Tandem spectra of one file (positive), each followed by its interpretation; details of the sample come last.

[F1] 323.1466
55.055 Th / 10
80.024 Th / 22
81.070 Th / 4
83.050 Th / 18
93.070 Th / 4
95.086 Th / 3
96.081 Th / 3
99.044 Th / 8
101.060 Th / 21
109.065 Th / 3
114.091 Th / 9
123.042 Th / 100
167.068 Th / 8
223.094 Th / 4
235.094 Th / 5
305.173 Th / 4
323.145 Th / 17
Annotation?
Small ions: 114.091 C6H12NO+, 101.060 C5H9O2+, 99.044 C5H7O2+, 83.050 C5H7O+. No formula scored well. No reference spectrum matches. Retention 2.5 min.

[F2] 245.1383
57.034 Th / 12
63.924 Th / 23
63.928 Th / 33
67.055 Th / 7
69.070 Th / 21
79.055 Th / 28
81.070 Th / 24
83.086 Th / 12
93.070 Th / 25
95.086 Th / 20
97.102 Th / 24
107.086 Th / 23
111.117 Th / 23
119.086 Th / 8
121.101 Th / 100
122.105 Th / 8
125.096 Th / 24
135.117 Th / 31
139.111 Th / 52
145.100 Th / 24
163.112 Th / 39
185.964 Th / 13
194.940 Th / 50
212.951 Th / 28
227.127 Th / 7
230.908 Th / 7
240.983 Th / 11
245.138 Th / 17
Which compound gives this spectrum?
Small ions: 125.096 C8H13O+, 111.117 C8H15+, 107.086 C8H11+, 97.102 C7H13+, 95.086 C7H11+, 93.070 C7H9+, 83.086 C6H11+, 81.070 C6H9+, 79.055 C6H7+, 69.070 C5H9+, 67.055 C5H7+. No formula scored well. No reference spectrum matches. Retention 2.5 min.

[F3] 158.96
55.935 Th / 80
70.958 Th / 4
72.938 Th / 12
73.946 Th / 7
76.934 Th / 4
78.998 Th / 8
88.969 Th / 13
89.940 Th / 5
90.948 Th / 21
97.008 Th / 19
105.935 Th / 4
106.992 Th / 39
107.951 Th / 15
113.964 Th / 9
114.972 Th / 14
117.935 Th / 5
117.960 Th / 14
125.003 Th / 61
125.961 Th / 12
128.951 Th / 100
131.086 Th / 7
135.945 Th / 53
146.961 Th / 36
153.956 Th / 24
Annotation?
Likely inorganic or metal-containing ion. Estimated probability 0.80. Retention 2.5 min.

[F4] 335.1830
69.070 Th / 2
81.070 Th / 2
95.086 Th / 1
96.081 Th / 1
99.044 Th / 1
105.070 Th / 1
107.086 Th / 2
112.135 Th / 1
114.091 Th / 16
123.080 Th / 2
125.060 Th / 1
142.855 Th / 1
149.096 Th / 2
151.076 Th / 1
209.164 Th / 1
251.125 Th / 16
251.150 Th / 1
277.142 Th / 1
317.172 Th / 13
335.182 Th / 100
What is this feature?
Small ions: 151.076 C9H11O2+, 149.096 C10H13O+, 125.060 C7H9O2+, 123.080 C8H11O+, 114.091 C6H12NO+, 107.086 C8H11+, 105.070 C8H9+, 99.044 C5H7O2+, 96.081 C6H10N+, 95.086 C7H11+, 81.070 C6H9+, 69.070 C5H9+. No formula scored well. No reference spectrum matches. Retention 2.5 min.

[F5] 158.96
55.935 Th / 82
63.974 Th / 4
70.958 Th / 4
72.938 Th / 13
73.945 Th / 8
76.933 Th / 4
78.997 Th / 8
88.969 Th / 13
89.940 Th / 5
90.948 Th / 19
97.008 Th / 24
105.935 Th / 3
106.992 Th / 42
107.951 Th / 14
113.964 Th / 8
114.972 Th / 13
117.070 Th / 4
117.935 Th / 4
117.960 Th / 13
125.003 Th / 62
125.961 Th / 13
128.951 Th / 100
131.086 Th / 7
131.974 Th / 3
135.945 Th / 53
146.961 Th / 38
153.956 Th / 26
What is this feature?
Likely inorganic or metal-containing ion. Estimated probability 0.80. Retention 2.6 min.

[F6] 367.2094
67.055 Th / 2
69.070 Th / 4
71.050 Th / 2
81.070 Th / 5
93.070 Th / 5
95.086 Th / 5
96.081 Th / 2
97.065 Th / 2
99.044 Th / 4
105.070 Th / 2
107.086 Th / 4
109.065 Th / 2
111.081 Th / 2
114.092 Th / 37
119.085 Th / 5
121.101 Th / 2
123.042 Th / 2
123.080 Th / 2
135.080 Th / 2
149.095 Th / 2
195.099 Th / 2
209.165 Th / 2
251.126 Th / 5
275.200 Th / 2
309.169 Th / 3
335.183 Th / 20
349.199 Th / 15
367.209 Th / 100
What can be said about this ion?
Small ions: 135.080 C9H11O+, 123.080 C8H11O+, 119.085 C9H11+, 114.092 C6H12NO+, 111.081 C7H11O+, 109.065 C7H9O+, 107.086 C8H11+, 105.070 C8H9+, 99.044 C5H7O2+, 96.081 C6H10N+, 95.086 C7H11+, 93.070 C7H9+, 81.070 C6H9+, 71.050 C4H7O+, 69.070 C5H9+, 67.055 C5H7+. No formula scored well. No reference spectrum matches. Retention 2.6 min.

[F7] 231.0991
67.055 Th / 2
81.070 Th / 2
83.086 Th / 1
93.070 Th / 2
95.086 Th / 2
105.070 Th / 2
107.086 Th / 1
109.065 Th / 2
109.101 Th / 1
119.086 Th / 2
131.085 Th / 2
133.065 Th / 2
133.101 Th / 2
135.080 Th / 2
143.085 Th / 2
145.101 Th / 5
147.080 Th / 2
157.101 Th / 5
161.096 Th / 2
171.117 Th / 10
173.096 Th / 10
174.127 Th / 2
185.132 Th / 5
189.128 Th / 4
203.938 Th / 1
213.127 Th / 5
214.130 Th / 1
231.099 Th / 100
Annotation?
Small ions: 147.080 C10H11O+, 133.065 C9H9O+, 119.086 C9H11+, 109.101 C8H13+, 109.065 C7H9O+, 107.086 C8H11+, 105.070 C8H9+, 95.086 C7H11+, 93.070 C7H9+, 83.086 C6H11+, 81.070 C6H9+, 67.055 C5H7+. No formula scored well. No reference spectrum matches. Retention 2.6 min.

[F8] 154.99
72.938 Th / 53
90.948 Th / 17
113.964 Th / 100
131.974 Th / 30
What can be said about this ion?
Likely inorganic or metal-containing ion. Estimated probability 0.80. Retention 2.6 min.

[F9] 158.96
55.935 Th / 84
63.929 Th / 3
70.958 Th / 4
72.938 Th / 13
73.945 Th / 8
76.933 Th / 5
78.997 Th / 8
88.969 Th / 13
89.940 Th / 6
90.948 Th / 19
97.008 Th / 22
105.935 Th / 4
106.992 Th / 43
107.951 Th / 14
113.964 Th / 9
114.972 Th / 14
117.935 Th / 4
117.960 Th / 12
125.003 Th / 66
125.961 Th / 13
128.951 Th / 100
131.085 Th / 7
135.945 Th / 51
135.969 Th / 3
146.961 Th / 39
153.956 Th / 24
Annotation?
Likely inorganic or metal-containing ion. Estimated probability 0.80. Retention 2.6 min.

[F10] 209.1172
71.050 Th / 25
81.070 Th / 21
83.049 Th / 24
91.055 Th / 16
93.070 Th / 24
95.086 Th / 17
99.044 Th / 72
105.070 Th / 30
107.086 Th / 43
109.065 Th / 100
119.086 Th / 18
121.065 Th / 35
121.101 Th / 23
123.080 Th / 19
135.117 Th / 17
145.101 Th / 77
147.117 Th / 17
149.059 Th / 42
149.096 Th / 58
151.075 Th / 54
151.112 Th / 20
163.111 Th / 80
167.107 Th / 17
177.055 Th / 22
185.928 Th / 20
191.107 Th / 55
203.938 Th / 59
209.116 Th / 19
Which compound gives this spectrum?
Small ions: 151.112 C10H15O+, 149.096 C10H13O+, 123.080 C8H11O+, 121.065 C8H9O+, 119.086 C9H11+, 109.065 C7H9O+, 107.086 C8H11+, 105.070 C8H9+, 99.044 C5H7O2+, 95.086 C7H11+, 93.070 C7H9+, 91.055 C7H7+, 83.049 C5H7O+, 81.070 C6H9+, 71.050 C4H7O+. Often a marker: 91.055 (benzyl or tropylium); isomers are possible. No formula scored well. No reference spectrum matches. Retention 2.7 min.

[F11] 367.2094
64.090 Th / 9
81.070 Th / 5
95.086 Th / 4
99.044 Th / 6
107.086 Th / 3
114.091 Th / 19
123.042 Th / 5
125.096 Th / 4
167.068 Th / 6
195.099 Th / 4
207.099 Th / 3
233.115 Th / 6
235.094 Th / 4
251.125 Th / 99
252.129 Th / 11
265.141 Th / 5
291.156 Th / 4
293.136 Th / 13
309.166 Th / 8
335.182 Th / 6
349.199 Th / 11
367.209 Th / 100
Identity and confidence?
Small ions: 114.091 C6H12NO+, 99.044 C5H7O2+. No formula scored well. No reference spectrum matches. Retention 2.7 min.

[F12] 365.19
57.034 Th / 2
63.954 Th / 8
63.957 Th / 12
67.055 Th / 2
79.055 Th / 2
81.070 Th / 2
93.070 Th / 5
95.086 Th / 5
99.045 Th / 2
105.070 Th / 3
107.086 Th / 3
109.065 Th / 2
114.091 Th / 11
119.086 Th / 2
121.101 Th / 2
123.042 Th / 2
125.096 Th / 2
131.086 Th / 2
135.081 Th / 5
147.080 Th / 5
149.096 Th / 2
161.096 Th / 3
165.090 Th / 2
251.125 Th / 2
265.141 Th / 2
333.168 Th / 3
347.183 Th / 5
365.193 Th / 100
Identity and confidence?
Small ions: 149.096 C10H13O+, 147.080 C10H11O+, 135.081 C9H11O+, 131.086 C10H11+, 125.096 C8H13O+, 119.086 C9H11+, 114.091 C6H12NO+, 109.065 C7H9O+, 107.086 C8H11+, 105.070 C8H9+, 99.045 C5H7O2+, 95.086 C7H11+, 93.070 C7H9+, 81.070 C6H9+, 79.055 C6H7+, 67.055 C5H7+, 57.034 C3H5O+. No formula scored well. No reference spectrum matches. Retention 2.7 min.

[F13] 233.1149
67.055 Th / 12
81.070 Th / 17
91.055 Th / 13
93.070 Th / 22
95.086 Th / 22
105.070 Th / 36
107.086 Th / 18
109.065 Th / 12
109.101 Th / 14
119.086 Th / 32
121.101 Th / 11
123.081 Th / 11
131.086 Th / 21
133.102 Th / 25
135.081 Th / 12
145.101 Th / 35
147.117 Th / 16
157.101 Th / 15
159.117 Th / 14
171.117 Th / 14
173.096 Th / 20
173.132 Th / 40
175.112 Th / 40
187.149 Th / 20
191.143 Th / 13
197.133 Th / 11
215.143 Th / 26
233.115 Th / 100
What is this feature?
Small ions: 135.081 C9H11O+, 123.081 C8H11O+, 119.086 C9H11+, 109.101 C8H13+, 109.065 C7H9O+, 107.086 C8H11+, 105.070 C8H9+, 95.086 C7H11+, 93.070 C7H9+, 91.055 C7H7+, 81.070 C6H9+, 67.055 C5H7+. Often a marker: 91.055 (benzyl or tropylium); isomers are possible. No formula scored well. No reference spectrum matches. Retention 2.7 min.

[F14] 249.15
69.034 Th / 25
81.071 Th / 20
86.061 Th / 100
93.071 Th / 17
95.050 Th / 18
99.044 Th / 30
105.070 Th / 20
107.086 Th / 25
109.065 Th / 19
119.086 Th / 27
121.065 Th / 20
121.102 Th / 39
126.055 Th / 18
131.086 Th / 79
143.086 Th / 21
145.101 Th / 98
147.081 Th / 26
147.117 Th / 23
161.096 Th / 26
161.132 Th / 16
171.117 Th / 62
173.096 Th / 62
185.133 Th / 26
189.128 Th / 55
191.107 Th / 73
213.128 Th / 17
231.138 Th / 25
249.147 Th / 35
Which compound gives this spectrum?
Small ions: 171.117 C13H15+, 161.132 C12H17+, 143.086 C11H11+, 131.086 C10H11+, 121.065 C8H9O+, 119.086 C9H11+, 109.065 C7H9O+, 107.086 C8H11+, 105.070 C8H9+, 99.044 C5H7O2+, 95.050 C6H7O+, 86.061 C4H8NO+. No formula scored well. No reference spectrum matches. Retention 2.7 min.

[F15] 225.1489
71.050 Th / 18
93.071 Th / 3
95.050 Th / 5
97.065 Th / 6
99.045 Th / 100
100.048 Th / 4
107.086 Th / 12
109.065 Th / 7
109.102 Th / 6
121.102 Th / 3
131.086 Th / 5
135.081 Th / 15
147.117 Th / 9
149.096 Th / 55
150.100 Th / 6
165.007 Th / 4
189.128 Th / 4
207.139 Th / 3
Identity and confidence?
Small ions: 149.096 C10H13O+, 135.081 C9H11O+, 109.102 C8H13+, 109.065 C7H9O+, 107.086 C8H11+, 99.045 C5H7O2+, 97.065 C6H9O+. No formula scored well. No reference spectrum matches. Retention 2.7 min.

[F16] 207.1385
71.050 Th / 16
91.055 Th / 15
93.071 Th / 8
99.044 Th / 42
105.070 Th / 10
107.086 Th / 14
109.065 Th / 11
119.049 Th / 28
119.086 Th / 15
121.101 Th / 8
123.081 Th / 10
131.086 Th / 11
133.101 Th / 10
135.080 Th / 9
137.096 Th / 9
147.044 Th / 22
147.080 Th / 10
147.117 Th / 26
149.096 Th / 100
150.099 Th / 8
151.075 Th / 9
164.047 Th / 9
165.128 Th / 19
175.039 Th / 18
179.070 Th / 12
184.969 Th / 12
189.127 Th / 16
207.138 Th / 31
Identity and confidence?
Small ions: 165.128 C11H17O+, 149.096 C10H13O+, 137.096 C9H13O+, 135.080 C9H11O+, 131.086 C10H11+, 123.081 C8H11O+, 119.086 C9H11+, 109.065 C7H9O+, 107.086 C8H11+, 105.070 C8H9+, 99.044 C5H7O2+, 93.071 C7H9+, 91.055 C7H7+, 71.050 C4H7O+. No formula scored well. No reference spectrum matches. Retention 2.7 min.

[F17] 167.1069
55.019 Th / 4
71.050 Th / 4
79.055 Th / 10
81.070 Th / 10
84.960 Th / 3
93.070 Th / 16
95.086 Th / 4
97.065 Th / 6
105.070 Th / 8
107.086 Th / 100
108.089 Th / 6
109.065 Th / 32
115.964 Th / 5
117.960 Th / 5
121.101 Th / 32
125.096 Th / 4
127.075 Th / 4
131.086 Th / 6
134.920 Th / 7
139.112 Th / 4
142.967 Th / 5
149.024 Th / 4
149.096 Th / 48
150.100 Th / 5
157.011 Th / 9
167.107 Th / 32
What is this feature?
Small ions: 149.096 C10H13O+, 109.065 C7H9O+, 107.086 C8H11+, 105.070 C8H9+, 97.065 C6H9O+, 93.070 C7H9+, 81.070 C6H9+, 79.055 C6H7+. No formula scored well. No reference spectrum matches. Retention 2.7 min.

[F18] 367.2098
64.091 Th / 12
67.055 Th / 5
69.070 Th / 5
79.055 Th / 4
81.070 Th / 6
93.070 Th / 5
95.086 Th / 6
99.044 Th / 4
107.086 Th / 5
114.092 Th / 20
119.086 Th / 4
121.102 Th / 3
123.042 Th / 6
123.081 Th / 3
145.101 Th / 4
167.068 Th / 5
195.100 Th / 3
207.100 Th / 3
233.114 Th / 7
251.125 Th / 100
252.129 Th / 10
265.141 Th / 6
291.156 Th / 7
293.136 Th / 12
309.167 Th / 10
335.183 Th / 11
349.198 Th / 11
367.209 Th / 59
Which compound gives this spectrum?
Small ions: 114.092 C6H12NO+, 107.086 C8H11+, 95.086 C7H11+, 93.070 C7H9+, 81.070 C6H9+, 67.055 C5H7+. No formula scored well. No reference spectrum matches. Retention 2.7 min.

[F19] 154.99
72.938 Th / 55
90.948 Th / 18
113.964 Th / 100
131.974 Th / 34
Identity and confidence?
Likely inorganic or metal-containing ion. Estimated probability 0.80. Retention 2.7 min.

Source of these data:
Sample origin: Euphorbiaceae
Acquired on: Q-Exactive Plus
Preparation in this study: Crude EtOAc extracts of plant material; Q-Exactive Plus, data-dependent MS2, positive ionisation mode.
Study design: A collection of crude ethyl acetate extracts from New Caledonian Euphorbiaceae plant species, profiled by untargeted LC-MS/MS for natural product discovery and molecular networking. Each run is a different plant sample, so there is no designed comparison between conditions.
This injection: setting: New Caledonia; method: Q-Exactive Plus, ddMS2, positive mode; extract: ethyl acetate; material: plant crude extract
Dataset: New Caledonian Euphorbiaceae part1
